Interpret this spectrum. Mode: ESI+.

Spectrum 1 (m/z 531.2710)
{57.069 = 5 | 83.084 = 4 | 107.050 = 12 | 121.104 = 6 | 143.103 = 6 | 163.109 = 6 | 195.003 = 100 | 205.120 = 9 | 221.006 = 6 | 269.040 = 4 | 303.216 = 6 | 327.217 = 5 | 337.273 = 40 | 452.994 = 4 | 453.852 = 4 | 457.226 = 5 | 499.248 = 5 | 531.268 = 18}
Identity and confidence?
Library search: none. Formula candidates: C28H39N2O8+ (81% of fragment height). The first would be C28H38N2O8 as [M+H]+. Assuming C28H39N2O8+: fragment formulas: 499.248 C27H35N2O7+, 457.226 C26H33O7+, 327.217 C18H31O5+, 303.216 C16H31O5+, 205.120 C8H17N2O4+, 163.109 C6H15N2O3+, 107.050 C7H7O+, 83.084 C6H11+, 57.069 C4H9+. Retention time: 15.9 min.

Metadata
Mass spectrometer: 6545 Q-TOF LC/MS
Run type: blank
Title: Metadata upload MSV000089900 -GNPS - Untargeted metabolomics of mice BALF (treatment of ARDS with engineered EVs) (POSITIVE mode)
